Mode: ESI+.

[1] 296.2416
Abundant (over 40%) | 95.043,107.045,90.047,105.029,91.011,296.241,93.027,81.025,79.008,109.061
Unknown. RT = 213 s

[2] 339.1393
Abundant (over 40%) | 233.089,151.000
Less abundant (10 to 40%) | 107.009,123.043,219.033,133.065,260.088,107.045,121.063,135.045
Unassigned. RT = 173 s

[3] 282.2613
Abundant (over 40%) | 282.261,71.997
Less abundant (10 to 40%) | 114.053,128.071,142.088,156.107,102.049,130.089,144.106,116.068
Unassigned. RT = 240 s

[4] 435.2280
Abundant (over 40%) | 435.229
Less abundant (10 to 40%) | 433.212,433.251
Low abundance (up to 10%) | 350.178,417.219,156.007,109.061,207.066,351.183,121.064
No annotation. RT = 186 s

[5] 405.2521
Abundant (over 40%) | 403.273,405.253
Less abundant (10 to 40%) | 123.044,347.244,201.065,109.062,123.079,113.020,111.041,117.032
Unknown. RT = 212 s

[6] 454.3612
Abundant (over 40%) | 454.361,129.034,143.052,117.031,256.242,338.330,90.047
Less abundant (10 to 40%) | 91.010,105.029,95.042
Unassigned. RT = 261 s

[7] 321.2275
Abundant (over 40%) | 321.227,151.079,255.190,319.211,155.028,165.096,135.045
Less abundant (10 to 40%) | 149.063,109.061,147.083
Unknown. RT = 208 s

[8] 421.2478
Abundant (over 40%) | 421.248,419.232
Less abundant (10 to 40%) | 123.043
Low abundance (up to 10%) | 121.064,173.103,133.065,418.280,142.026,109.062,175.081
By mass alone: 173.103 C6H13N4O2+, 121.064 C8H9O+. RT = 186 s

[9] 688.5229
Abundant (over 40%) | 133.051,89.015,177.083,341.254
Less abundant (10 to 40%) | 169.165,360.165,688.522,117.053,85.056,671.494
Neutral losses: NH3 to 671.494. By mass alone: 133.051 C6H5N4+. RT = 221 s

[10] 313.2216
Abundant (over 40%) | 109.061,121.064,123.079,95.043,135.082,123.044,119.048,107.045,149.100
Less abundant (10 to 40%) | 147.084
Not annotated. RT = 195 s

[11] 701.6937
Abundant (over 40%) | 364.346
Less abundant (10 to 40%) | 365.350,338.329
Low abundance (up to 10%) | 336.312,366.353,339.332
Ranked ion formulas (unconfirmed): C46H89N2O2+ (score 0.61, explains 58%). RT = 264 s

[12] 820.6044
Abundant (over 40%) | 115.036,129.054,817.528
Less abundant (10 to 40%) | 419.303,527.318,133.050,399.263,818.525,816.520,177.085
By mass alone: 133.050 C5H9O4+, 129.054 C6H9O3+. RT = 214 s

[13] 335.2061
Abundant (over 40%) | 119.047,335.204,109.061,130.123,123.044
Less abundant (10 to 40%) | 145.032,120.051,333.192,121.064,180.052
By mass alone: 130.123 C7H16NO+. RT = 196 s

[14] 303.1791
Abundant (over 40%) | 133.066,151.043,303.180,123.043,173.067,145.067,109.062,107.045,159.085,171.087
Not annotated. RT = 197 s

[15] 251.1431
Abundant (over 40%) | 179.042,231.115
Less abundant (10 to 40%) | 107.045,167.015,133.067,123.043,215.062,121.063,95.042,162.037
No confident match or formula. RT = 195 s

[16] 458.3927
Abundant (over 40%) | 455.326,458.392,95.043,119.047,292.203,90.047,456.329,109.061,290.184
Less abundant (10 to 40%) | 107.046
No confident match or formula. RT = 289 s

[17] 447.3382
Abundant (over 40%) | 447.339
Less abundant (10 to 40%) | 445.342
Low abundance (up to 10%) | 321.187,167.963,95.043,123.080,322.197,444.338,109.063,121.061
Unassigned. RT = 303 s

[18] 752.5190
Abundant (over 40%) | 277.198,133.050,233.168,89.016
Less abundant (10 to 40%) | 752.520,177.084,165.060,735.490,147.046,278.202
Neutral losses: NH3 to 735.490. RT = 208 s

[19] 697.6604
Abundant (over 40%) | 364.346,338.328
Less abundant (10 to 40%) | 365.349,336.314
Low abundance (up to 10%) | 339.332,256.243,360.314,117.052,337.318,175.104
Ranked ion formulas (unconfirmed): C46H85N2O2+ (score 0.12, explains 50%). RT = 261 s

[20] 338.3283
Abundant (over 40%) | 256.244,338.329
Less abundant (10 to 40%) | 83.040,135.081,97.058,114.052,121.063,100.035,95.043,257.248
No annotation. RT = 265 s

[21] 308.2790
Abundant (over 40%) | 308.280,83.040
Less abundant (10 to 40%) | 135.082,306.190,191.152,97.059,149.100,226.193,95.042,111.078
Not annotated. RT = 233 s

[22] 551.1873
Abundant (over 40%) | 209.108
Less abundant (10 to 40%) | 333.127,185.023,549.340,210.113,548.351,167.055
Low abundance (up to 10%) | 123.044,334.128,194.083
Ranked ion formulas (unconfirmed): C17H35N4O14S+ (score 0.16, explains 82%). RT = 204 s

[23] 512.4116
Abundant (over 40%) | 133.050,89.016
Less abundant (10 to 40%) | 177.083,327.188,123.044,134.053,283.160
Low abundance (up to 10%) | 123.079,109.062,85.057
No confident match or formula. RT = 221 s

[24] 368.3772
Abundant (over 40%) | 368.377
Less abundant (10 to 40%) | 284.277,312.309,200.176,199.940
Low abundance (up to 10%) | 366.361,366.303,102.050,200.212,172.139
Unassigned. RT = 312 s

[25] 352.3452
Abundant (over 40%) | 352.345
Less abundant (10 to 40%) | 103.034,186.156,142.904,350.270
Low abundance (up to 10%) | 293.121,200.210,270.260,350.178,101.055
Unknown. RT = 296 s

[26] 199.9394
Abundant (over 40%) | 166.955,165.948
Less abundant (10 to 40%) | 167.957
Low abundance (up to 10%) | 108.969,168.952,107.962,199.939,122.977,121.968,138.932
Likely inorganic or metal-containing ion. RT = 281 s

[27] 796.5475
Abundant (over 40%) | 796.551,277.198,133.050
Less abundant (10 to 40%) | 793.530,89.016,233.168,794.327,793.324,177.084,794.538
By mass alone: 133.050 C5H9O4+. RT = 208 s

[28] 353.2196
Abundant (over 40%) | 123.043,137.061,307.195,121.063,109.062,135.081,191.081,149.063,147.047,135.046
By mass alone: 135.081 C9H11O+. RT = 191 s

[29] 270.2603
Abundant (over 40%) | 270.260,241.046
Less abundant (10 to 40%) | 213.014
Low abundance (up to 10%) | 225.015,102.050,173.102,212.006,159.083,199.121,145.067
Unknown. RT = 235 s

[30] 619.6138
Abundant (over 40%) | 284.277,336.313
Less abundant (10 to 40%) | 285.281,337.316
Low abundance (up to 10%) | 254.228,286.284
Likely inorganic or metal-containing ion. This scan alone may not settle the call. RT = 248 s

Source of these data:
Sample origin: Pseudo-nitzschia multistriata
Acquired on: impact HD
Preparation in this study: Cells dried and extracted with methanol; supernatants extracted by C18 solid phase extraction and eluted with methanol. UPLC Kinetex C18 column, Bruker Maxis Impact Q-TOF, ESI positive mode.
Study design: and exo-metabolomes of different Pseudo-nitzschia multistriata diatom strains were profiled by LC-MS/MS. Cell pellets (endometabolome) and culture medium extracts (exometabolome) from many strains were analysed, together with medium blanks and QC runs.
Extract: methanol; C18 solid phase extraction
Material: culture supernatant (exometabolome)
Dataset: Pseudo-nitzschia multistriata
